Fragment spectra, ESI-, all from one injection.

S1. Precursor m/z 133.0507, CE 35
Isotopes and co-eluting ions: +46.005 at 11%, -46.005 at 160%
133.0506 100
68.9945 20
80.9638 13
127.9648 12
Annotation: Tentative composition C5H9O4-. Observed at 25.9 min.

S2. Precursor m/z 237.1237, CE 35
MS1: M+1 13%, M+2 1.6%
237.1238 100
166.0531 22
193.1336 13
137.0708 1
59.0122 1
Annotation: Tentative composition C12H17N2O3-. A better scan would help confirm this. Observed at 26.1 min.

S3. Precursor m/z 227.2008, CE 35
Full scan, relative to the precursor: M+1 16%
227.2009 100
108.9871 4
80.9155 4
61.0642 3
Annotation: Tentative composition C14H27O2-. Observed at 26.1 min.

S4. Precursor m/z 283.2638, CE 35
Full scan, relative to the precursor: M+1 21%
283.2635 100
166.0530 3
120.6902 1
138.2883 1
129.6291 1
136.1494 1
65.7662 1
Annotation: Composition C18H35O2-; not identified further. A better scan would help confirm this. Observed at 26.1 min.

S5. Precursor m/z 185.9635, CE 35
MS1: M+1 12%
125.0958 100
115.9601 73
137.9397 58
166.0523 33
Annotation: Reads as inorganic or metal-containing ion. A better scan would help confirm this. (p = 0.78). Observed at 26.2 min.

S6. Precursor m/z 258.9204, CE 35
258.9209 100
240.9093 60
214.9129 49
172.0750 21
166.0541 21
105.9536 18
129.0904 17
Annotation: Reads as inorganic or metal-containing ion. A better scan would help confirm this. (p = 0.78). Observed at 26.2 min.

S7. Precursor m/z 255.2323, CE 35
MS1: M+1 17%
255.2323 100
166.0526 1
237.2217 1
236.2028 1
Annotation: Tentative composition C16H31O2-. Observed at 26.3 min.

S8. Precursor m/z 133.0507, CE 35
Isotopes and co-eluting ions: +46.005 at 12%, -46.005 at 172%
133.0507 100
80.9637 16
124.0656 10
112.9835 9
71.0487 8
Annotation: Tentative composition C5H9O4-. Observed at 26.3 min.

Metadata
Organism or sample type: Mus musculus
Acquired on: Thermo Q Exactive Orbitrap
This injection: time: embryonic day 10; material: fetal brain; treatment: 13C-glucose infusion of dam for 3 hours; health: normal pregnancy (euglycemic); genotype: wild type dam; chromatography: HILIC; SeQuant ZIC-HILIC (150 x 2.1mm,5um)
Project: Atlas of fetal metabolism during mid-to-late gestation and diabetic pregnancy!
